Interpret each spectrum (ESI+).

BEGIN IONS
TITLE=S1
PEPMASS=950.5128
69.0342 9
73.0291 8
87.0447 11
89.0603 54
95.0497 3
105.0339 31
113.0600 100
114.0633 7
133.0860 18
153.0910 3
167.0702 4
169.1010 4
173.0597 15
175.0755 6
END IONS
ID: By mass alone: 89.0603 C4H9O2+, 87.0447 C4H7O2+, 73.0291 C3H5O2+. Possible markers: 89.0603 (polyethylene glycol unit). tR 1206 s.

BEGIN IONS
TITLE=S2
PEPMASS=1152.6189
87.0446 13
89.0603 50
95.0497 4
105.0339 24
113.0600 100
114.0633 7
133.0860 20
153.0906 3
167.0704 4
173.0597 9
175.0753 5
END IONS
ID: By mass alone: 89.0603 C4H9O2+, 87.0446 C4H7O2+. Possible markers: 89.0603 (polyethylene glycol unit). tR 1207 s.

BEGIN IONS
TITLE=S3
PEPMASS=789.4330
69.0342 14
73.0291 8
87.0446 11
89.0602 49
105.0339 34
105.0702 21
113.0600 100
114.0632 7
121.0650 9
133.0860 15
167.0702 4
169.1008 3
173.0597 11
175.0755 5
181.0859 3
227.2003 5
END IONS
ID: By mass alone: 89.0602 C4H9O2+, 87.0446 C4H7O2+, 73.0291 C3H5O2+. Possible markers: 89.0602 (polyethylene glycol unit). tR 1207 s.

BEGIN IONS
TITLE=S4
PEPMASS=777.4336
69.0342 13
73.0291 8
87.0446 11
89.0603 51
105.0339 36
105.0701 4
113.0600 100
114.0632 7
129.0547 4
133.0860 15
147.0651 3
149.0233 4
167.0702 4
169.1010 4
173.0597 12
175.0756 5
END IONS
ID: By mass alone: 89.0603 C4H9O2+, 87.0446 C4H7O2+, 73.0291 C3H5O2+. Possible markers: 89.0603 (polyethylene glycol unit). tR 1207 s.

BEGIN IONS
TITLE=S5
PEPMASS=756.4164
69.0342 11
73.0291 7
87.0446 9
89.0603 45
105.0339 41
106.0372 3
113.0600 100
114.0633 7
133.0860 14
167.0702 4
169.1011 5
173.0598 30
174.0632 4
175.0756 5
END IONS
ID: By mass alone: 89.0603 C4H9O2+, 87.0446 C4H7O2+, 73.0291 C3H5O2+. Possible markers: 89.0603 (polyethylene glycol unit). tR 1208 s.

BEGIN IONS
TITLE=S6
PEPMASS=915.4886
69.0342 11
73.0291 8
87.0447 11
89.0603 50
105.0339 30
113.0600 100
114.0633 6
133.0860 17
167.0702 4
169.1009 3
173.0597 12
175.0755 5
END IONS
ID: By mass alone: 89.0603 C4H9O2+, 87.0447 C4H7O2+, 73.0291 C3H5O2+. Possible markers: 89.0603 (polyethylene glycol unit). tR 1208 s.

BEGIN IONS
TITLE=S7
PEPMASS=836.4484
69.0342 12 C4H5O+
73.0291 8 C3H5O2+
87.0446 10 C4H7O2+
89.0603 49 C4H9O2+
105.0339 31 C7H5O+
113.0600 100 C6H9O2+
114.0632 7
133.0860 15
167.0703 4 C9H11O3+
169.1009 3
173.0597 12
175.0755 5 C11H11O2+
END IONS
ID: Best ion formula, uncertain: C43H66NO15+. Estimated probability 0.56. tR 1208 s.

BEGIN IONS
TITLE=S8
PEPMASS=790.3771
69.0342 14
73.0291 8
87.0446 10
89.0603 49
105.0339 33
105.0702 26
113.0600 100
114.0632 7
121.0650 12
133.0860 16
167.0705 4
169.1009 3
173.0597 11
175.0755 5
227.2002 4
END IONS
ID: By mass alone: 89.0603 C4H9O2+, 87.0446 C4H7O2+, 73.0291 C3H5O2+. Possible markers: 89.0603 (polyethylene glycol unit). tR 1208 s.

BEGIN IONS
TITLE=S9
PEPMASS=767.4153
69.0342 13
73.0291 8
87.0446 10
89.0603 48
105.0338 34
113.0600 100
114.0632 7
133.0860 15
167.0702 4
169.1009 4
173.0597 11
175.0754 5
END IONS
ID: By mass alone: 89.0603 C4H9O2+, 87.0446 C4H7O2+, 73.0291 C3H5O2+. Possible markers: 89.0603 (polyethylene glycol unit). tR 1209 s.

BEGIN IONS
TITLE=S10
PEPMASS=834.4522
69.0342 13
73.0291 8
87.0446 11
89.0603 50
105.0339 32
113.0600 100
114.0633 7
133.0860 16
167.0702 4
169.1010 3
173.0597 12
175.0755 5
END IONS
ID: By mass alone: 89.0603 C4H9O2+, 87.0446 C4H7O2+, 73.0291 C3H5O2+. Possible markers: 89.0603 (polyethylene glycol unit). tR 1209 s.

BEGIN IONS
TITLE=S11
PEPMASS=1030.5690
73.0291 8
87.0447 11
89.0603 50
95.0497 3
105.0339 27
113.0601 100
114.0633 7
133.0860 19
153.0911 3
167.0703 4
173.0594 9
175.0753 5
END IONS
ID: By mass alone: 89.0603 C4H9O2+, 87.0447 C4H7O2+, 73.0291 C3H5O2+. Possible markers: 89.0603 (polyethylene glycol unit). tR 1209 s.

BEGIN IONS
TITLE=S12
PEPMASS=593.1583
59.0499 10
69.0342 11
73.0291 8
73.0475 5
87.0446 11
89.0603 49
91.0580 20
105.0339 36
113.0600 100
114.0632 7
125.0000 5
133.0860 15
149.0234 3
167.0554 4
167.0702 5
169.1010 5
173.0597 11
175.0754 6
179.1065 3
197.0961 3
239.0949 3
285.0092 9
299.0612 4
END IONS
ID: By mass alone: 89.0603 C4H9O2+, 87.0446 C4H7O2+, 73.0291 C3H5O2+, 59.0499 C3H7O+. Possible markers: 89.0603 (polyethylene glycol unit). tR 1210 s.

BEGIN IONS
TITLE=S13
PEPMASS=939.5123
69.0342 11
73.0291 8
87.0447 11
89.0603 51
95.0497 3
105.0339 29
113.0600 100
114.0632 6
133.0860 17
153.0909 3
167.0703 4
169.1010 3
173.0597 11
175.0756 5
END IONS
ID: By mass alone: 89.0603 C4H9O2+, 87.0447 C4H7O2+, 73.0291 C3H5O2+. Possible markers: 89.0603 (polyethylene glycol unit). tR 1211 s.

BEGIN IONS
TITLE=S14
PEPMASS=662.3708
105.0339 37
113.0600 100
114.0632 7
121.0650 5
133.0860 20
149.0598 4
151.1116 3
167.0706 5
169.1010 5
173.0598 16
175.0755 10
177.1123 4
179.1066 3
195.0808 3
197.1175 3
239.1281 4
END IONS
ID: Candidate ion formulas, none certain: C39H52NO8+ (score 0.18, explains 92%); C32H56NO13+ (score 0.11, explains 92%). tR 1211 s.

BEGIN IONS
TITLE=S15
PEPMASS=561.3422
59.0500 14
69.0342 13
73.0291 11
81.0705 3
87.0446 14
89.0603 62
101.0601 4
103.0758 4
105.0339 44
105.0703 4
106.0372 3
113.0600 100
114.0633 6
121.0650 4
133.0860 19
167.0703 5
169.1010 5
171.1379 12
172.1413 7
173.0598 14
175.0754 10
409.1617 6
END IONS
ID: Candidate ion formulas, none certain: C32H49O8+ (score 0.13, explains 90%). By mass alone: 89.0603 C4H9O2+, 87.0446 C4H7O2+, 73.0291 C3H5O2+, 59.0500 C3H7O+. Possible markers: 89.0603 (polyethylene glycol unit). tR 1212 s.

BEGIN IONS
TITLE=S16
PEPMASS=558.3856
57.0707 4 C4H9+
59.0500 15 C3H7O+
69.0342 13 C4H5O+
73.0291 10 C3H5O2+
81.0705 3
87.0447 13 C4H7O2+
89.0603 67 C4H9O2+
101.0601 4
103.0758 4
105.0339 43 C7H5O+
105.0702 3
106.0373 3
109.1015 3
113.0600 100 C6H9O2+
114.0633 7
121.0650 4
123.1170 3
133.0861 20
149.0235 3
151.0755 4 C9H11O2+
151.1116 5 C10H15O+
167.0702 4 C9H11O3+
169.1011 4 C13H13+
171.1379 84 C10H19O2+
172.1413 10
173.0597 15
175.0756 6 C11H11O2+
179.1066 5 C11H15O2+
195.0804 3
197.1173 4
225.1848 4 C14H25O2+
227.2003 3
239.1275 3
409.1618 8
END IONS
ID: C26H56NO11+; most likely C26H52O11 as [M+NH4]+. No structure assigned. Estimated probability 0.78. tR 1212 s.
Ranked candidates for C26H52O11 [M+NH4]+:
  0.26 CCCCC(CC)C(=O)OCCOCCOCCOCCOCCOCCOCCOCCOCCO
  0.18 CCCCCCCC(=O)OCCOCCOCCOCCOCCOCCOCCOCCOCCO
  0.56 something else

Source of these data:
Organism: Theonella swinhoei
Instrument: Q Exactive
Run details: strain: yellow chemotype
Project: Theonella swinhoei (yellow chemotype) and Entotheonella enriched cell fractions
